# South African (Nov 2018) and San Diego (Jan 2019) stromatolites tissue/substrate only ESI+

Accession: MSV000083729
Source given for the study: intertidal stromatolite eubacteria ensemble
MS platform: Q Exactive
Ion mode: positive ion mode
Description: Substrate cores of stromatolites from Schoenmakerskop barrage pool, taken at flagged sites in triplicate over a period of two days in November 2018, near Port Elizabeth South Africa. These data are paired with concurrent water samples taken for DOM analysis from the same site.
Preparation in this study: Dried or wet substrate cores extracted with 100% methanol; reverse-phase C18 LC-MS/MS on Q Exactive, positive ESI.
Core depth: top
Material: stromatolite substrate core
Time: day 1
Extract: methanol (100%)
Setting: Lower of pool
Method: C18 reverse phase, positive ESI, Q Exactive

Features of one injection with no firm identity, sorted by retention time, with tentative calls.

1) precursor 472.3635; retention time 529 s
# BIG PEAKS (> 30 %)
153.055 [C8H9O3+]; 171.065 [C8H11O4+]
# MID-SIZE PEAKS (5–30 %)
283.190 [C16H27O4+]
Interpretation: Tentative composition C26H50NO6+. Confidence 0.56.

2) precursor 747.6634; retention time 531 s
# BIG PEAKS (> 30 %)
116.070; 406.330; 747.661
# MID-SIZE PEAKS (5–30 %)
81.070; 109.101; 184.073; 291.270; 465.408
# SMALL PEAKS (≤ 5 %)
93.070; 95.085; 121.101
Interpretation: Fragments with one fitting formula: 121.101 C9H13+, 116.070 C5H10NO2+, 109.101 C8H13+, 95.085 C7H11+, 93.070 C7H9+, 81.070 C6H9+.

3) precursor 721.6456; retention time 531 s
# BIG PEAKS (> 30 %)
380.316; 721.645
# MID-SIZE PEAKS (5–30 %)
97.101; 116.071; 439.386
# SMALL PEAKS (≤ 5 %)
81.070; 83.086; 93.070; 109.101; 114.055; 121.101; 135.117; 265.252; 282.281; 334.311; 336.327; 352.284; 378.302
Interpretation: Fragments with one fitting formula: 121.101 C9H13+, 116.071 C5H10NO2+, 97.101 C7H13+, 83.086 C6H11+, 81.070 C6H9+. Ranked ion formulas (unconfirmed): C44H85N2O5+ (88% of fragment height).

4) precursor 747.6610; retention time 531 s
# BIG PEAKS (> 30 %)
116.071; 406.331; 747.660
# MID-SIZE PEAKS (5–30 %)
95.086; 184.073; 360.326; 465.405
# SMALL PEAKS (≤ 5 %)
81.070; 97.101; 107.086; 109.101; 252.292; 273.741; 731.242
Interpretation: Fragments with one fitting formula: 116.071 C5H10NO2+, 109.101 C8H13+, 107.086 C8H11+, 97.101 C7H13+, 95.086 C7H11+, 81.070 C6H9+.

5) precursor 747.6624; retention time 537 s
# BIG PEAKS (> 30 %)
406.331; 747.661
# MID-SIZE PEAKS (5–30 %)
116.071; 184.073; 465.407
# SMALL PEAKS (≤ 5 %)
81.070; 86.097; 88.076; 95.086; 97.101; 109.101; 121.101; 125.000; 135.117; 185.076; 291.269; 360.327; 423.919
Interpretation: Fragments with one fitting formula: 116.071 C5H10NO2+, 109.101 C8H13+, 95.086 C7H11+, 81.070 C6H9+.

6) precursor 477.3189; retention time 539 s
# BIG PEAKS (> 30 %)
171.065 [C8H11O4+]; 477.319 [precursor]
# MID-SIZE PEAKS (5–30 %)
153.055 [C8H9O3+]; 365.192 [C18H30NaO6+]
# SMALL PEAKS (≤ 5 %)
89.102
Interpretation: Ion C26H46NaO6+, likely [M+Na]+ of C26H46O6; structure open. This scan alone may not settle the call. Confidence 0.84.

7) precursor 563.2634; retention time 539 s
# BIG PEAKS (> 30 %)
503.244 [C32H31N4O2+ (loss of C2H4O2)]; 535.270 [C33H35N4O3+ (loss of CO)]; 563.266 [precursor]
# MID-SIZE PEAKS (5–30 %)
111.044 [C6H7O2+]; 420.232 [C30H30NO+]; 421.239; 476.220 [C32H30NO3+ (loss of C2H5N3O)]; 488.220 [C33H30NO3+ (loss of CH5N3O)]
# SMALL PEAKS (≤ 5 %)
142.938; 285.011; 406.215; 473.192; 477.266 [C31H33N4O+ (loss of C3H2O3)]
Interpretation: Tentative composition C34H35N4O4+. Class: Tetrapyrroles and derivatives. Confidence 0.82.
Ranked candidates for C34H34N4O4 [M+H]+: C=CC1=C(C)c2cc3[nH]c(cc4nc(cc5[nH]c(cc1n2)c(C)c5CCC(=O)O)C(CCOC=O)=C4C)c(C)c3C=C (20%) | not listed (80%)

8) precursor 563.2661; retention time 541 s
# BIG PEAKS (> 30 %)
503.245 [C32H31N4O2+ (loss of C2H4O2)]; 535.270 [C33H35N4O3+ (loss of CO)]; 563.266 [precursor]
# MID-SIZE PEAKS (5–30 %)
81.059; 82.988; 141.893; 142.939; 421.236; 434.184 [C28H24N3O2+]; 457.071; 476.220 [C32H30NO3+ (loss of C2H5N3O)]; 515.135
Interpretation: Tentative composition C34H35N4O4+. Class: Tetrapyrroles and derivatives. Confidence 0.82.
Ranked candidates for C34H34N4O4 [M+H]+: C=CC1=C(C)c2cc3[nH]c(cc4nc(cc5[nH]c(cc1n2)c(C)c5CCC(=O)O)C(CCOC=O)=C4C)c(C)c3C=C (20%) | not listed (80%)
